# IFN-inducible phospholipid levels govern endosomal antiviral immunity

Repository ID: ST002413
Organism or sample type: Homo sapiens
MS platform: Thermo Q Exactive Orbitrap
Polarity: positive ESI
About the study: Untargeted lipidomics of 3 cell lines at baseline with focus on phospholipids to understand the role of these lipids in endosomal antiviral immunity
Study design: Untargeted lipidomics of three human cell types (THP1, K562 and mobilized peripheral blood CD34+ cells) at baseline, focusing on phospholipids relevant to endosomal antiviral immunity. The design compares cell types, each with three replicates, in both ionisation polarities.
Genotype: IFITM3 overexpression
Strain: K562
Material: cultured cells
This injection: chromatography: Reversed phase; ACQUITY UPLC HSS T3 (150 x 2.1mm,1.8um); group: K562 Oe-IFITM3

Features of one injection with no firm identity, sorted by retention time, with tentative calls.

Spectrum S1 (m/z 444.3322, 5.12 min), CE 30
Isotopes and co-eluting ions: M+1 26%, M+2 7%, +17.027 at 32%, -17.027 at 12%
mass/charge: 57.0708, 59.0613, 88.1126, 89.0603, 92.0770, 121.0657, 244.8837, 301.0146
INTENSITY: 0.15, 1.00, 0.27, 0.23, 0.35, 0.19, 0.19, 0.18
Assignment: Fragments with one fitting formula: 121.0657 C8H9O+, 89.0603 C4H9O2+, 88.1126 C5H14N+. No formula scored well. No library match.

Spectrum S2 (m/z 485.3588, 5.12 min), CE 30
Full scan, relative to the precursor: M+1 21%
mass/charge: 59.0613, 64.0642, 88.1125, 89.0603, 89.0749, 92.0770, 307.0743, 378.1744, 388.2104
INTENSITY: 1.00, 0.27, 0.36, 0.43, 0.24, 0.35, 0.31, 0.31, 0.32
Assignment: Fragments with one fitting formula: 89.0603 C4H9O2+, 88.1125 C5H14N+. No formula scored well. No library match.

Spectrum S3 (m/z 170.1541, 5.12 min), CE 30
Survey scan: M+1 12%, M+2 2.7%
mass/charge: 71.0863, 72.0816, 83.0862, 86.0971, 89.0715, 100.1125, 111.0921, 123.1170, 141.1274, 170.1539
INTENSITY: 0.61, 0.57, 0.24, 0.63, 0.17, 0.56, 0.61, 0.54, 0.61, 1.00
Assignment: Ion C10H20NO+, likely [M+H]+ of C10H19NO; structure open. Confidence 0.84.

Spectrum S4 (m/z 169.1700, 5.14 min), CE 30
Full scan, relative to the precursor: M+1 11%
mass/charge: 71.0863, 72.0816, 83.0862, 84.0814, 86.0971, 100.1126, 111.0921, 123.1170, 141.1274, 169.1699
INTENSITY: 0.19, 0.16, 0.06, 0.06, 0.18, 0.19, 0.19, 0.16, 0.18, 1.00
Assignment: Ion formula probably C10H21N2+. Confidence 0.56.

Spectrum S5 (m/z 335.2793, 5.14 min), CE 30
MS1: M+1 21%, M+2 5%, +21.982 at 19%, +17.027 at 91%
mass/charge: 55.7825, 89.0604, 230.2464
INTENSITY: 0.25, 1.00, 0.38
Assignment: Ion C18H39O5+, likely [M+H]+ of C18H38O5; structure open. A better scan would help confirm this. Confidence 0.84.
Candidates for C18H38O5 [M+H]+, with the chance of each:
- 2-[2-[2-(2-decoxyethoxy)ethoxy]ethoxy]ethanol, CCCCCCCCCCOCCOCCOCCOCCO: 0.38
- 2-[2-(2-dodecylperoxyethoxy)ethoxy]ethanol, CCCCCCCCCCCCOOCCOCCOCCO: 0.07
- other: 0.55

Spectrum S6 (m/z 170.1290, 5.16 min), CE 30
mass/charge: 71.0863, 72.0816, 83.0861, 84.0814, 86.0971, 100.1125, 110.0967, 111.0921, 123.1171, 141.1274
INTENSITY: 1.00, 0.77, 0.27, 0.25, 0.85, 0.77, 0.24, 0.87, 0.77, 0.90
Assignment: Ion formula probably C8H16N3O+. Confidence 0.59. The spectrum may be mixed.

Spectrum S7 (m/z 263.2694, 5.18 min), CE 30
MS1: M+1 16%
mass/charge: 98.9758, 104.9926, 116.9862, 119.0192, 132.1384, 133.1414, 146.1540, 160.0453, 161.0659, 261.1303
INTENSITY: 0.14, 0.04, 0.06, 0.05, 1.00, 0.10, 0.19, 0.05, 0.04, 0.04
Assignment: Ion C14H35N2O2+, likely [2M+H]+ of C7H17NO; structure open. Likely class: Organonitrogen compounds. Another ion of the same compound would help confirm this. Confidence 0.70.

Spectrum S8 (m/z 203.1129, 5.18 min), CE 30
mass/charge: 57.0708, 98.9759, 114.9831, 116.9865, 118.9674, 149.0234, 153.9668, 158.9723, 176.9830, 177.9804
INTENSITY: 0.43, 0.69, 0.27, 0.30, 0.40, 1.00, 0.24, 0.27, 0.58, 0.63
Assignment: No formula scored well. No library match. The spectrum may be mixed.

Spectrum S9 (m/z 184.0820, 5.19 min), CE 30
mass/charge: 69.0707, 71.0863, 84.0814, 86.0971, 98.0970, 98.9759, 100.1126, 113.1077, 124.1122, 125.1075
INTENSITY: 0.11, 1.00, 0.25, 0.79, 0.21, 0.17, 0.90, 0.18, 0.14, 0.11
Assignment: Fragments with one fitting formula: 113.1077 C6H13N2+. No formula scored well. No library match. The spectrum may be mixed.

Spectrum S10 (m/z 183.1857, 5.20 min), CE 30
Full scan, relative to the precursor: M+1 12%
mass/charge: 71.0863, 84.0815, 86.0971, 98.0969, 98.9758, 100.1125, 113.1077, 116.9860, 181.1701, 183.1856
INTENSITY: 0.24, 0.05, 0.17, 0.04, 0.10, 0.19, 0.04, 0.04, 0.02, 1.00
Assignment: Ion C11H23N2+, likely [M+H]+ of C11H22N2; structure open. Confidence 0.82.

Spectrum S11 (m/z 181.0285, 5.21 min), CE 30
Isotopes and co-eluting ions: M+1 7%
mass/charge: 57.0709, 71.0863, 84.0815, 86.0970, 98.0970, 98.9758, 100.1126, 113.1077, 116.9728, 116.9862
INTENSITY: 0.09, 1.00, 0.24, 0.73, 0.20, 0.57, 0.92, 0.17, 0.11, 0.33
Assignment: No formula scored well. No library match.

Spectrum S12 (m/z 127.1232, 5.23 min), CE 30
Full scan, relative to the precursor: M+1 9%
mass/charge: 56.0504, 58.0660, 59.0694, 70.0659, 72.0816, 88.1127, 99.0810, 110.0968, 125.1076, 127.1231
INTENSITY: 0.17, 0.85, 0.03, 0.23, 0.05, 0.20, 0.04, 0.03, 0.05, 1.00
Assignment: Ion C7H15N2+, likely [M+H]+ of C7H14N2; structure open. Confidence 0.71.

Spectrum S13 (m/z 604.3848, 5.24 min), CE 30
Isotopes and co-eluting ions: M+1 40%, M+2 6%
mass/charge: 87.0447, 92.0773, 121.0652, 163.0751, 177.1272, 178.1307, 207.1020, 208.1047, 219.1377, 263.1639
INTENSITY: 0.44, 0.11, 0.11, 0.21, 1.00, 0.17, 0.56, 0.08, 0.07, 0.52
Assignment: [M+NH4]+ of C34H50O8, probably Cc1cc(CCC(=O)OCCOCCOCCOC(=O)CCc2cc(C)c(O)c(C(C)(C)C)c2)cc(C(C)(C)C)c1O. Likely class: Benzene and substituted derivatives. Confidence 0.85.
Candidates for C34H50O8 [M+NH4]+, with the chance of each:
- Cc1cc(CCC(=O)OCCOCCOCCOC(=O)CCc2cc(C)c(O)c(C(C)(C)C)c2)cc(C(C)(C)C)c1O: 0.85
- other: 0.15

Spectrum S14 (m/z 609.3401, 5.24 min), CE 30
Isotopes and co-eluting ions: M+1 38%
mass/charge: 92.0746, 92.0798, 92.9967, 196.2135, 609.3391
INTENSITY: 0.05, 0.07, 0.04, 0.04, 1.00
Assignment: Composition C34H50NaO8+; not identified further. Another ion of the same compound would help confirm this.

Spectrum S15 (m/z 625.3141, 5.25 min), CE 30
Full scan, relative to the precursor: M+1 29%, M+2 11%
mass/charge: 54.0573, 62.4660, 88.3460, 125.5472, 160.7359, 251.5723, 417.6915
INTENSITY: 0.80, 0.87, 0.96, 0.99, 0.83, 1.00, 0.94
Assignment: Composition C34H50KO8+; not identified further. Another ion of the same compound would help confirm this. Some main peaks are unassigned, so the spectrum may be mixed.

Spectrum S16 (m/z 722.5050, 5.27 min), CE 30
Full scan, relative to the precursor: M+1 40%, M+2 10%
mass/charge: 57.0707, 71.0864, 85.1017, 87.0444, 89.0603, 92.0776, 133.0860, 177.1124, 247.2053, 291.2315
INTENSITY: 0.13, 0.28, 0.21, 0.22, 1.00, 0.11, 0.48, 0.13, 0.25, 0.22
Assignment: Tentatively CCCCCCCCCc1ccc(OCCOCCOCCOCCOCCOCCOCCOCCOCCOCCOCCO)cc1 or a related isomer (C37H68O12, [M+NH4]+). Confidence 0.52.
Candidates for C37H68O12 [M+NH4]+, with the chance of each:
- CCCCCCCCCc1ccc(OCCOCCOCCOCCOCCOCCOCCOCCOCCOCCOCCO)cc1: 0.37
- CCCCCCC(C)(C)c1ccc(OCCOCCOCCOCCOCCOCCOCCOCCOCCOCCOCCO)cc1: 0.11
- CCC(C)CCC(CC)c1ccc(OCCOCCOCCOCCOCCOCCOCCOCCOCCOCCOCCO)cc1: 0.06
- other: 0.46

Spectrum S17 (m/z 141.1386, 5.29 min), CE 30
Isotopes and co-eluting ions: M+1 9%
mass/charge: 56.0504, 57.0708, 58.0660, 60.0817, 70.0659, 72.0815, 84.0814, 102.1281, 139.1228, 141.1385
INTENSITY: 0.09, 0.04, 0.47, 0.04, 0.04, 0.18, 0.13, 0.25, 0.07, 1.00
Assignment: Ion C8H17N2+, likely [M+H]+ of C8H16N2; structure open. Confidence 0.72.

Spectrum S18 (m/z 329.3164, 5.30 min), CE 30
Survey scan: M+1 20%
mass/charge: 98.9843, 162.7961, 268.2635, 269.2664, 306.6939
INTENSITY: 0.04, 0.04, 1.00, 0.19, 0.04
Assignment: Composition C19H41N2O2+; not identified further.

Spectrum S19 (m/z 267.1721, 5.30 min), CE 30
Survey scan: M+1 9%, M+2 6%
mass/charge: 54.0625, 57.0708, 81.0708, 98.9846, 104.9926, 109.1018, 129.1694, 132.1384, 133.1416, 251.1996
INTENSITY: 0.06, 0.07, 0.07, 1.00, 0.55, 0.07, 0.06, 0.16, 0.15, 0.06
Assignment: Tentatively Tributyl phosphate, CCCCOP(=O)(OCCCC)OCCCC (C12H27O4P, [M+H]+). Confidence 0.64.
Candidates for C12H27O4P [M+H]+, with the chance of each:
- Tributyl phosphate, CCCCOP(=O)(OCCCC)OCCCC: 0.64
- Triisobutyl phosphate, CC(C)COP(=O)(OCC(C)C)OCC(C)C: 0.06
- other: 0.30

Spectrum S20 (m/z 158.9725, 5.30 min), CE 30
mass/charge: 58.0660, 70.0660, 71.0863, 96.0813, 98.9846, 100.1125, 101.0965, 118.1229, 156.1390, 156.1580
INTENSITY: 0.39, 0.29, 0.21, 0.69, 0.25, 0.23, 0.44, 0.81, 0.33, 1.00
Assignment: No formula scored well. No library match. The spectrum may be mixed.

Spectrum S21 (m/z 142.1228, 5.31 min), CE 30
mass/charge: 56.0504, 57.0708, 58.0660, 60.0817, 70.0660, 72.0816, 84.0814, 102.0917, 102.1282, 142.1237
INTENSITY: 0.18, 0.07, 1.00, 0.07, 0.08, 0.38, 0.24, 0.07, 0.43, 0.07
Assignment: Ion C8H16NO+, likely [M+H]+ of C8H15NO; structure open. Confidence 0.80. The spectrum may be mixed.

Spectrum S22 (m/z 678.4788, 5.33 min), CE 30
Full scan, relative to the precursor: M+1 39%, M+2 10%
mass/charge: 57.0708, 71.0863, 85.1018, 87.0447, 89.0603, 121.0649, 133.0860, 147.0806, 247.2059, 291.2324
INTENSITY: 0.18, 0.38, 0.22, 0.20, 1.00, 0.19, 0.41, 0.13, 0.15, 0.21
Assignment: Tentatively CC(C)CCCCCCc1ccc(OCCOCCOCCOCCOCCOCCOCCOCCOCCOCCO)cc1 or a related isomer (C35H64O11, [M+NH4]+). Confidence 0.52.
Candidates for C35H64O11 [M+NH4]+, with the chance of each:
- CCCCCCCCCc1ccc(OCCOCCOCCOCCOCCOCCOCCOCCOCCOCCO)cc1: 0.29
- CCCCCCC(C)(C)c1ccc(OCCOCCOCCOCCOCCOCCOCCOCCOCCOCCO)cc1: 0.14
- CC(C)C(C)CC(C)(C)c1ccc(OCCOCCOCCOCCOCCOCCOCCOCCOCCOCCO)cc1: 0.06
- CC(C)CCCCCCc1ccc(OCCOCCOCCOCCOCCOCCOCCOCCOCCOCCO)cc1: 0.03
- other: 0.48

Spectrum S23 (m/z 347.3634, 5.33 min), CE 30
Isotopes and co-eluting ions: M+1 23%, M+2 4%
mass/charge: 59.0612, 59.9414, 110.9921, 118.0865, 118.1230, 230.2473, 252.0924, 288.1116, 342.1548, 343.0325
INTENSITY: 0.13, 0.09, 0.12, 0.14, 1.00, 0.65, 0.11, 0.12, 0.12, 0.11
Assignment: Fragments with one fitting formula: 118.1230 C6H16NO+, 118.0865 C5H12NO2+. No formula scored well. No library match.

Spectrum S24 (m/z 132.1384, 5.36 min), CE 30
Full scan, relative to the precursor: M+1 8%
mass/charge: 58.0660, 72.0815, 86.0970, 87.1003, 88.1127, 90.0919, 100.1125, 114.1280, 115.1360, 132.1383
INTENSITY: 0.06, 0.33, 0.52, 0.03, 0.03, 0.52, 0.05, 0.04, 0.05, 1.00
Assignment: Losses from the precursor: C3H6 to 90.0919, C2H6O to 86.0970. Ion C7H18NO+, likely [M+H]+ of C7H17NO; structure open. Likely class: Organonitrogen compounds. Confidence 0.79.
Candidates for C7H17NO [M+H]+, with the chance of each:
- N-methyl-N-propylpropan-1-amine oxide, CCC[N+](C)([O-])CCC (in silico): 0.13
- other: 0.87

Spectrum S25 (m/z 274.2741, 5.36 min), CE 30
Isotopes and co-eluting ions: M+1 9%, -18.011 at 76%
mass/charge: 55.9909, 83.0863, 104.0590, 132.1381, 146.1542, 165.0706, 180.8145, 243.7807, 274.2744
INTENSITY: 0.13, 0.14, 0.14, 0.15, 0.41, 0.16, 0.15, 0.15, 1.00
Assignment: Ion formula probably C16H36NO2+.

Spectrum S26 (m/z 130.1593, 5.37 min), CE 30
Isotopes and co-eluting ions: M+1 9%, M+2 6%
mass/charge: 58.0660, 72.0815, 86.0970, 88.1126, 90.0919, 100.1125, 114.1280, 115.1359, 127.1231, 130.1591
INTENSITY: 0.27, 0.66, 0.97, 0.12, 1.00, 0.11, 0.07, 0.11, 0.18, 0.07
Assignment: Losses from the precursor: C3H6 to 88.1126. Composition C8H20N+; not identified further. Likely class: Organonitrogen compounds. Confidence 0.95.
Candidates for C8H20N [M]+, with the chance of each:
- diethyl-methyl-propylazanium, CCC[N+](C)(CC)CC: 0.06
- Tetraethylammonium, CC[N+](CC)(CC)CC: 0.04
- other: 0.90

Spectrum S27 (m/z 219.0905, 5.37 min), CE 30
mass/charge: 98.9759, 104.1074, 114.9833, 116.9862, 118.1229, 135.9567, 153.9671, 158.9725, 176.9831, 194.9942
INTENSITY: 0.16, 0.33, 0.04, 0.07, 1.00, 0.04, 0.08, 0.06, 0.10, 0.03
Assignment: Fragments with one fitting formula: 118.1229 C6H16NO+, 104.1074 C5H14NO+. No formula scored well. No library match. The spectrum may be mixed.

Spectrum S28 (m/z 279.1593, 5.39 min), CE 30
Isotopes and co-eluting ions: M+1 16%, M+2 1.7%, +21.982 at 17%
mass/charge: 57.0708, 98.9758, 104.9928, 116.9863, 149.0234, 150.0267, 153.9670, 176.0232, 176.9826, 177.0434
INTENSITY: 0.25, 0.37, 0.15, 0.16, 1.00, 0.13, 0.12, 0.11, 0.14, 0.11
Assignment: Ion formula probably C16H23O4+. The call may need more than this one scan. Some main peaks are unassigned, so the spectrum may be mixed.

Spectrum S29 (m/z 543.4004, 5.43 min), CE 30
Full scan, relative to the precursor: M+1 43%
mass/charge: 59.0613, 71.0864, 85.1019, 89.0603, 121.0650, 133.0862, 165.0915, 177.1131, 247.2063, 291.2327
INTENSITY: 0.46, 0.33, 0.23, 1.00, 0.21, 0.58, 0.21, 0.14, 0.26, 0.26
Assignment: Ion formula probably C29H55N2O7+. Another ion of the same compound would help confirm this. Confidence 0.83.

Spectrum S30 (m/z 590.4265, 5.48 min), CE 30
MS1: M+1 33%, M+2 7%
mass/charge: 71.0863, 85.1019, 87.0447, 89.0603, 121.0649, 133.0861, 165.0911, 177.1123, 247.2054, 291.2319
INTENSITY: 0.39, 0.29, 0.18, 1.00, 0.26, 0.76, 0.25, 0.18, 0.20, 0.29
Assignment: Tentatively CCCCCCCCCc1ccc(OCCOCCOCCOCCOCCOCCOCCOCCO)cc1 or a related isomer (C31H56O9, [M+NH4]+). Likely class: Phenol ethers. Confidence 0.53.
Candidates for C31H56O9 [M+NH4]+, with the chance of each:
- CCCCCCCCCc1ccc(OCCOCCOCCOCCOCCOCCOCCOCCO)cc1: 0.42
- CCCCCCC(C)(C)c1ccc(OCCOCCOCCOCCOCCOCCOCCOCCO)cc1: 0.07
- CCC(C)CCC(CC)c1ccc(OCCOCCOCCOCCOCCOCCOCCOCCO)cc1: 0.03
- other: 0.48
